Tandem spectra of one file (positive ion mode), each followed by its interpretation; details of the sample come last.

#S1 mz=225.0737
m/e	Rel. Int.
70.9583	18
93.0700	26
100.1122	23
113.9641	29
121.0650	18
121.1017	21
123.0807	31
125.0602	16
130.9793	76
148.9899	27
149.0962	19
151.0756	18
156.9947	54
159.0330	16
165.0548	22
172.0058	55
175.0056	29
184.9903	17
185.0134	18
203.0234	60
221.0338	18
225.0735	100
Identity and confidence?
Ion formula probably C9H14NaO5+. This ion alone may not settle the call. Much of the strong signal is not assigned to this ion. tR 54 s.

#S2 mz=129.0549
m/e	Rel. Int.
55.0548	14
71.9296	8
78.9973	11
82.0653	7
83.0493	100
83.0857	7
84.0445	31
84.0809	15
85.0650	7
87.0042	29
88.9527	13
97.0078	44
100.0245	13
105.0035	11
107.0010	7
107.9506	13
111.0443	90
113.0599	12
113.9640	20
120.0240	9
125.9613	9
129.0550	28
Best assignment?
Mass differences fit H2O to 111.0443, CH2O2 to 83.0493, C2H2O3 to 55.0548. By mass alone: 113.0599 C6H9O2+, 111.0443 C6H7O2+, 85.0650 C5H9O+, 84.0445 C4H6NO+, 83.0493 C5H7O+, 55.0548 C4H7+. tR 59 s.

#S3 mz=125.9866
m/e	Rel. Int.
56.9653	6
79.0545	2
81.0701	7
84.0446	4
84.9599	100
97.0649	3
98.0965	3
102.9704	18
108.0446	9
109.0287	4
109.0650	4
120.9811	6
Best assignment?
Probably not a sample metabolite as such: calcium adduct ion, CaC3H4NO2+. Estimated probability 0.65. tR 60 s.

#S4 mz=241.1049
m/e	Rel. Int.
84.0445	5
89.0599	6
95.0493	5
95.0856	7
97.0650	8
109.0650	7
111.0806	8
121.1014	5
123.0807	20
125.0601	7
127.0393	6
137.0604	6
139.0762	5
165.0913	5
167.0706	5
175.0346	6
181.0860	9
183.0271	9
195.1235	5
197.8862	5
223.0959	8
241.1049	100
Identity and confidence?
By mass alone: 111.0806 C7H11O+, 97.0650 C6H9O+, 95.0856 C7H11+, 89.0599 C4H9O2+, 84.0445 C4H6NO+. tR 61 s.

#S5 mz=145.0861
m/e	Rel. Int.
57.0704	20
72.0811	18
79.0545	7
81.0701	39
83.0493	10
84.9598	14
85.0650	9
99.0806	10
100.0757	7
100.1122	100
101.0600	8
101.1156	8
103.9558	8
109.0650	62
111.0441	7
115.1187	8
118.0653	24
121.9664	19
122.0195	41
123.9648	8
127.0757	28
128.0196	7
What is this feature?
Ion C7H13O3+, likely [M+H]+ of C7H12O3; structure open. Much of the strong signal is not assigned to this ion. tR 63 s.

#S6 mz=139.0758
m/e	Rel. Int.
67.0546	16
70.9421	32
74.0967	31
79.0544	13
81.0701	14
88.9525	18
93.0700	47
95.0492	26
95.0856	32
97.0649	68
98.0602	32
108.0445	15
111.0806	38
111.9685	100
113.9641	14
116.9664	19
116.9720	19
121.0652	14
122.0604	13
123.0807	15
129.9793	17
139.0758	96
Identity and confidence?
The ion is C8H11O2+. tR 64 s.

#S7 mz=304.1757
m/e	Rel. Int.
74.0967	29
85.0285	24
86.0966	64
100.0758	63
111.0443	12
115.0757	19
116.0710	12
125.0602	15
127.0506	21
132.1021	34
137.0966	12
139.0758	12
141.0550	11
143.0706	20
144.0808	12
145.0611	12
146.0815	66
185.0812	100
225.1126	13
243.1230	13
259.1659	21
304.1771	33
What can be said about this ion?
Tentatively the lipid CAR 7:1;O2 (C14H25NO6, [M+H]+). This scan alone may not settle the call. Estimated probability 0.68. tR 64 s.
Peak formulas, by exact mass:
- 304.1771: precursor
- 243.1230: C12H19O5+ (C2H7NO lost)
- 225.1126: C12H17O4+ (C2H9NO2 lost)
- 185.0812: C9H13O4+
- 146.0815: C6H12NO3+
- 144.0808: C10H10N+
- 143.0706: C7H11O3+
- 141.0550: C7H9O3+
- 139.0758: C8H11O2+
- 132.1021: C6H14NO2+
- 125.0602: C7H9O2+
- 116.0710: C5H10NO2+
- 115.0757: C6H11O2+
- 111.0443: C6H7O2+
- 100.0758: C5H10NO+
- 86.0966: C5H12N+
- 85.0285: C4H5O2+
- 74.0967: C4H12N+

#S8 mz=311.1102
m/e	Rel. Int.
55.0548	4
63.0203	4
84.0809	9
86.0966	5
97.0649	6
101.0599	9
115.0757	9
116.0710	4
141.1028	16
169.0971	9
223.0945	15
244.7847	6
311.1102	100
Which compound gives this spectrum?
Candidate ion formulas, none certain: C11H15N6O5+ (87% of fragment height). The first would be C11H14N6O5 as [M+H]+. Under C11H15N6O5+: peaks explained: 223.0945 C8H11N6O2+, 169.0971 C8H13N2O2+, 141.1028 C7H13N2O+, 116.0710 C5H10NO2+, 115.0757 C6H11O2+, 101.0599 C5H9O2+, 97.0649 C6H9O+, 86.0966 C5H12N+, 84.0809 C5H10N+, 55.0548 C4H7+. tR 71 s.

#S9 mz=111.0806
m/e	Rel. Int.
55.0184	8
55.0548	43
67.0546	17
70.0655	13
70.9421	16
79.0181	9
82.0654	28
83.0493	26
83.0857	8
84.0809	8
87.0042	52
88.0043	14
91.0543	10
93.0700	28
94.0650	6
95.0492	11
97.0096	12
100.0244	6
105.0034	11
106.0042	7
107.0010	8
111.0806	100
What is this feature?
Mass differences fit H2O to 93.0700, CO to 83.0857, C2H4 to 83.0493, C4H8 to 55.0184. By mass alone: 95.0492 C6H7O+, 93.0700 C7H9+, 83.0857 C6H11+, 83.0493 C5H7O+, 82.0654 C5H8N+, 70.0655 C4H8N+, 67.0546 C5H7+, 55.0548 C4H7+, 55.0184 C3H3O+. tR 78 s.

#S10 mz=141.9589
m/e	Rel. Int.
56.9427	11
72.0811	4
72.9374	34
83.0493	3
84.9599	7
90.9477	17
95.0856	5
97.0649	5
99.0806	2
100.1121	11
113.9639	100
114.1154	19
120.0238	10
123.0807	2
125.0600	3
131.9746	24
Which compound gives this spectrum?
Reads as inorganic or metal-containing ion. Estimated probability 0.80. tR 80 s.

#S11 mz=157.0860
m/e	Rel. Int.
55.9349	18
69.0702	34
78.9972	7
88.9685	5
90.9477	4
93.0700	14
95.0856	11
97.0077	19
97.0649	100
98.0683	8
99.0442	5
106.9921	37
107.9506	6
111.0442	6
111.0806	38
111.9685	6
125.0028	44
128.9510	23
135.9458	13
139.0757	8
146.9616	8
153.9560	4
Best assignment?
Ion C8H13O3+, likely [M+H]+ of C8H12O3; structure open. Estimated probability 0.75. tR 80 s.
Peak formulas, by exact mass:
- 139.0757: C8H11O2+ (H2O lost)
- 111.0806: C7H11O+ (CH2O2 lost)
- 111.0442: C6H7O2+ (C2H6O lost)
- 99.0442: C5H7O2+ (C3H6O lost)
- 97.0649: C6H9O+ (C2H4O2 lost)
- 95.0856: C7H11+ (CH2O3 lost)
- 93.0700: C7H9+ (CH2O2 + H2O lost)
- 69.0702: C5H9+ (C3H4O3 lost)

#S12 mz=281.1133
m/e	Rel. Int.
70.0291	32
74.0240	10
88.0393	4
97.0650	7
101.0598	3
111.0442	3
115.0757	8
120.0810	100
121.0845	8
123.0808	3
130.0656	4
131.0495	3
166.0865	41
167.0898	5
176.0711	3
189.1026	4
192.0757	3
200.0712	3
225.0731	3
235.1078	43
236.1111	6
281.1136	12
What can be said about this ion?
Tentatively beta-aspartyl-phenylalanine, NC(CC(=O)NC(Cc1ccccc1)C(=O)O)C(=O)O (C13H16N2O5, [M+H]+). Estimated probability 0.61. tR 81 s.
Chance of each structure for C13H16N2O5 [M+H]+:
- beta-aspartyl-phenylalanine, NC(CC(=O)NC(Cc1ccccc1)C(=O)O)C(=O)O (61%)
- Asp-Phe, NC(CC(=O)O)C(=O)NC(Cc1ccccc1)C(=O)O (5%)
- none of these (34%)
Peak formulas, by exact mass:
- 281.1136: precursor
- 235.1078: C12H15N2O3+ (CH2O2 lost)
- 189.1026: C11H13N2O+ (C2H4O4 lost)
- 166.0865: C9H12NO2+
- 130.0656: C9H8N+
- 120.0810: C8H10N+
- 115.0757: C6H11O2+
- 97.0650: C6H9O+
- 88.0393: C3H6NO2+
- 74.0240: C2H4NO2+
- 70.0291: C3H4NO+

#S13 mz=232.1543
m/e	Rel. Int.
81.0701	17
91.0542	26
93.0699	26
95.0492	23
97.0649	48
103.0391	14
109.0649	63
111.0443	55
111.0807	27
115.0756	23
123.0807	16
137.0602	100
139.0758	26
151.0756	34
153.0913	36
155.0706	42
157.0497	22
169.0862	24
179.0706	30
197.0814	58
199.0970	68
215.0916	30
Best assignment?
Ion C11H22NO4+, likely [M+NH4]+ of C11H18O4; structure open. Estimated probability 0.86. tR 81 s.
Peak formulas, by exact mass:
- 169.0862: C9H13O3+ (C2H9NO lost)
- 155.0706: C8H11O3+ (C3H11NO lost)
- 153.0913: C9H13O2+ (C2H9NO2 lost)
- 151.0756: C9H11O2+ (C2H11NO2 lost)
- 139.0758: C8H11O2+ (C3H11NO2 lost)
- 137.0602: C8H9O2+ (C3H13NO2 lost)
- 115.0756: C6H11O2+
- 111.0807: C7H11O+
- 111.0443: C6H7O2+
- 109.0649: C7H9O+
- 103.0391: C4H7O3+
- 97.0649: C6H9O+
- 95.0492: C6H7O+
- 93.0699: C7H9+
- 91.0542: C7H7+
- 81.0701: C6H9+

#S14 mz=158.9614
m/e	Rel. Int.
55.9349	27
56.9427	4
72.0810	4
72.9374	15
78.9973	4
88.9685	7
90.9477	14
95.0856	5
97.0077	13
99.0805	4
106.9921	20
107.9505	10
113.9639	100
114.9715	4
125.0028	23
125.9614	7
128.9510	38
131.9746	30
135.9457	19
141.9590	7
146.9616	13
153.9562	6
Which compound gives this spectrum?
Reads as inorganic or metal-containing ion. Estimated probability 0.80. tR 82 s.

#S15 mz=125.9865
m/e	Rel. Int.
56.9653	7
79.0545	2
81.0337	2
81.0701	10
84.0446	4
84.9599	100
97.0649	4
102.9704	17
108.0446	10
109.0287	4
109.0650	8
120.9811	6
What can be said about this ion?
Probably not a sample metabolite as such: calcium adduct ion, CaC3H4NO2+. Estimated probability 0.65. tR 86 s.

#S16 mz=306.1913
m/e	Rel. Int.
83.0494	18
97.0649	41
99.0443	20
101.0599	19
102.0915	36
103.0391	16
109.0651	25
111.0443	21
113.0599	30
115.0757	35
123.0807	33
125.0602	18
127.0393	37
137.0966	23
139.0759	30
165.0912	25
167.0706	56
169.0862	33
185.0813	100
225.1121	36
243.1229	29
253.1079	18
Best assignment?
Ion formula probably C14H28NO6+. This scan alone may not settle the call. Estimated probability 0.77. tR 87 s.
Peak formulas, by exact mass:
- 243.1229: C12H19O5+ (C2H9NO lost)
- 225.1121: C12H17O4+ (C2H11NO2 lost)
- 167.0706: C9H11O3+
- 165.0912: C10H13O2+
- 139.0759: C8H11O2+
- 127.0393: C6H7O3+
- 125.0602: C7H9O2+
- 115.0757: C6H11O2+
- 113.0599: C6H9O2+
- 111.0443: C6H7O2+
- 109.0651: C7H9O+
- 103.0391: C4H7O3+
- 101.0599: C5H9O2+
- 99.0443: C5H7O2+
- 97.0649: C6H9O+
- 83.0494: C5H7O+

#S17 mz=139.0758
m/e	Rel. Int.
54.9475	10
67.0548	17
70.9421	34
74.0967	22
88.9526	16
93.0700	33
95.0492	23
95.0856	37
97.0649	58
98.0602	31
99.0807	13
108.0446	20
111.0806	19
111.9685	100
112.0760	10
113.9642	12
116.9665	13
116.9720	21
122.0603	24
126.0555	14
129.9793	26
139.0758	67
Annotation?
The ion is C8H11O2+. This scan alone may not settle the call. tR 88 s.

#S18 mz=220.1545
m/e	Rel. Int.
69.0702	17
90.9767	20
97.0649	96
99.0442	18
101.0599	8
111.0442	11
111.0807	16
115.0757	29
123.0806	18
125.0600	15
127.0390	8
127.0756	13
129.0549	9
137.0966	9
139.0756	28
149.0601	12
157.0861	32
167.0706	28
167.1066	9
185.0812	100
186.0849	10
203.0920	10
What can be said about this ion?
Ion formula probably C10H22NO4+. Estimated probability 0.83. tR 88 s.
Peak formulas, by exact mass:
- 167.1066: C10H15O2+ (2 H2O + NH3 lost)
- 157.0861: C8H13O3+ (C2H9NO lost)
- 139.0756: C8H11O2+ (C2H11NO2 lost)
- 127.0756: C7H11O2+ (C3H11NO2 lost)
- 125.0600: C7H9O2+ (C3H13NO2 lost)
- 115.0757: C6H11O2+
- 111.0807: C7H11O+
- 111.0442: C6H7O2+
- 101.0599: C5H9O2+
- 99.0442: C5H7O2+
- 97.0649: C6H9O+
- 69.0702: C5H9+

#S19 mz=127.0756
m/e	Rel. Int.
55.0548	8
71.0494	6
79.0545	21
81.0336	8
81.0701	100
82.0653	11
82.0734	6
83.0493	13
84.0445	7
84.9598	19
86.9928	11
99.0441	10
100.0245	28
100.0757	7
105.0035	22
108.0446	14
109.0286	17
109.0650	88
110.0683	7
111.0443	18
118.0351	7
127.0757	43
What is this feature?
Ion C7H11O2+, likely [M+H]+ of C7H10O2; structure open. Estimated probability 0.86. tR 92 s.
Peak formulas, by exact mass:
- 127.0757: precursor
- 111.0443: C6H7O2+ (CH4 lost)
- 109.0650: C7H9O+ (H2O lost)
- 99.0441: C5H7O2+ (C2H4 lost)
- 83.0493: C5H7O+ (C2H4O lost)
- 81.0701: C6H9+ (CH2O2 lost)
- 81.0336: C5H5O+ (C2H6O lost)
- 79.0545: C6H7+ (CH4O2 lost)
- 71.0494: C4H7O+ (C3H4O lost)
- 55.0548: C4H7+ (C3H4O2 lost)

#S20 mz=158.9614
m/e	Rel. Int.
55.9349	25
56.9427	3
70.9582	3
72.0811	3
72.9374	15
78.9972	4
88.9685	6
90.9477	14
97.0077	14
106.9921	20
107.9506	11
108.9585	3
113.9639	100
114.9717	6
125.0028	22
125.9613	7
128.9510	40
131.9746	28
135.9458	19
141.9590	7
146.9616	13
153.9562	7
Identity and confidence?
Reads as inorganic or metal-containing ion. Estimated probability 0.80. tR 94 s.

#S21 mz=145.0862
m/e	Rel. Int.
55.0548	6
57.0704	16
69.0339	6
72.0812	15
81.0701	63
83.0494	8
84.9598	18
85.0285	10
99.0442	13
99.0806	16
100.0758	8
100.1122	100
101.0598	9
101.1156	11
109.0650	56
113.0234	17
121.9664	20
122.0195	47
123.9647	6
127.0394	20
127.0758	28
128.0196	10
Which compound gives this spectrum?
Ion C7H13O3+, likely [M+H]+ of C7H12O3; structure open. Much of the strong signal is not assigned to this ion. tR 95 s.

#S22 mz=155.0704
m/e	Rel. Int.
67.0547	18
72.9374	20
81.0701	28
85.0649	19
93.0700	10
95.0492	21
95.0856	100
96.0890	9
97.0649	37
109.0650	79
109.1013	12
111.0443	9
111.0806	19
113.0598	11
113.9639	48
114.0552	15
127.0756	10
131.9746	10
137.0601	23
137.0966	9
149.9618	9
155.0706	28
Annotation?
Ion C8H11O3+, likely [M+H]+ of C8H10O3; structure open. Estimated probability 0.74. tR 96 s.
Peak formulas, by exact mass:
- 155.0706: precursor
- 137.0601: C8H9O2+ (H2O lost)
- 127.0756: C7H11O2+ (CO lost)
- 113.0598: C6H9O2+ (C2H2O lost)
- 111.0806: C7H11O+ (CO2 lost)
- 111.0443: C6H7O2+ (C2H4O lost)
- 109.0650: C7H9O+ (CH2O2 lost)
- 97.0649: C6H9O+ (C2H2O2 lost)
- 95.0492: C6H7O+ (C2H4O2 lost)
- 93.0700: C7H9+ (CH2O3 lost)
- 85.0649: C5H9O+ (C3H2O2 lost)
- 81.0701: C6H9+ (C2H2O3 lost)
- 67.0547: C5H7+ (C3H4O3 lost)

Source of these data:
Sample origin: Mus musculus
Mass spectrometer: Q Exactive
Study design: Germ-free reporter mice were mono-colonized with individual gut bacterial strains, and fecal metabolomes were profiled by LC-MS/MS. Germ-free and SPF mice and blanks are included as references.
Run details: material: feces; treatment: mono-colonized with Prevotella copri
Title: Mono-Colonized GF Reporter Mice
